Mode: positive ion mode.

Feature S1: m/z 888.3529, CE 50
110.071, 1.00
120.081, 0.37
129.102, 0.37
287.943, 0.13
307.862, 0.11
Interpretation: By mass alone: 129.102 C6H13N2O+, 120.081 C8H10N+, 110.071 C5H8N3+. The spectrum may be mixed. It comes off at 16.8 min.

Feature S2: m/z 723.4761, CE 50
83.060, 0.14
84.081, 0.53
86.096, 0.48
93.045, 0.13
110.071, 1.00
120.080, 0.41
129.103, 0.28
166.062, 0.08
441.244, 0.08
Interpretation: By mass alone: 120.080 C8H10N+, 110.071 C5H8N3+, 93.045 C5H5N2+, 86.096 C5H12N+, 84.081 C5H10N+, 83.060 C4H7N2+. The spectrum may be mixed. It comes off at 16.7 min.

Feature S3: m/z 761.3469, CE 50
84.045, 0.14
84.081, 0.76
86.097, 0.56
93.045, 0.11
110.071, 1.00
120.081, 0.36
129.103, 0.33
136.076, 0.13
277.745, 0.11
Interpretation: By mass alone: 136.076 C8H10NO+, 120.081 C8H10N+, 110.071 C5H8N3+, 93.045 C5H5N2+, 86.097 C5H12N+, 84.081 C5H10N+, 84.045 C4H6NO+. The spectrum may be mixed. It comes off at 16.7 min.

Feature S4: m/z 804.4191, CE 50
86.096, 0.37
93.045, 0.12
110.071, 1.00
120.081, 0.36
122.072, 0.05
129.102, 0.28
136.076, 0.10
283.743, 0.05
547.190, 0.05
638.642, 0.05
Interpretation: By mass alone: 136.076 C8H10NO+, 129.102 C6H13N2O+, 120.081 C8H10N+, 110.071 C5H8N3+, 93.045 C5H5N2+, 86.096 C5H12N+. The spectrum may be mixed. It comes off at 16.8 min.

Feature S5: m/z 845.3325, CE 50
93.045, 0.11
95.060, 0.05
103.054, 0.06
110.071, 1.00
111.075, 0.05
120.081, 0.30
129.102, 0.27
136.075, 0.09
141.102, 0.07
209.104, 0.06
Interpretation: By mass alone: 141.102 C7H13N2O+, 136.075 C8H10NO+, 129.102 C6H13N2O+, 120.081 C8H10N+, 110.071 C5H8N3+, 103.054 C8H7+, 95.060 C5H7N2+, 93.045 C5H5N2+. The spectrum may be mixed. It comes off at 16.8 min.

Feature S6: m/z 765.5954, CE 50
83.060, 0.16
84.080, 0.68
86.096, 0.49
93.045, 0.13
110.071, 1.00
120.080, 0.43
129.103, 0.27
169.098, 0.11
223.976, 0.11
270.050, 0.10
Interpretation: By mass alone: 120.080 C8H10N+, 110.071 C5H8N3+, 93.045 C5H5N2+, 86.096 C5H12N+, 84.080 C5H10N+, 83.060 C4H7N2+. The spectrum may be mixed. It comes off at 16.7 min.

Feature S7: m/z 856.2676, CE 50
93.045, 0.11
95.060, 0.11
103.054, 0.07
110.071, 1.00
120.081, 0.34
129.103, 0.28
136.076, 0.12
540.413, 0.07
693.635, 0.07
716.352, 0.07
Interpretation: By mass alone: 129.103 C6H13N2O+, 120.081 C8H10N+, 110.071 C5H8N3+, 103.054 C8H7+, 95.060 C5H7N2+, 93.045 C5H5N2+. It comes off at 16.8 min.

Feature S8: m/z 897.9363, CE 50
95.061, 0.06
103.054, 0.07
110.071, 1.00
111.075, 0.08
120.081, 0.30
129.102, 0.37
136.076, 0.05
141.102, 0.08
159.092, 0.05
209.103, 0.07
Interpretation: By mass alone: 141.102 C7H13N2O+, 129.102 C6H13N2O+, 120.081 C8H10N+, 110.071 C5H8N3+, 103.054 C8H7+, 95.061 C5H7N2+. The spectrum may be mixed. It comes off at 16.7 min.

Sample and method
Organism or sample type: Homo sapiens (uninfected)
MS platform: Thermo Orbitrap Exploris 240
Run details: health: uninfected; time: 8 h; treatment: vehicle (DMSO); material: red blood cells; chromatography: HILIC; Atlantis Premier BEH Z-HILIC (100 x 2.1mm, 1.7um)
Title: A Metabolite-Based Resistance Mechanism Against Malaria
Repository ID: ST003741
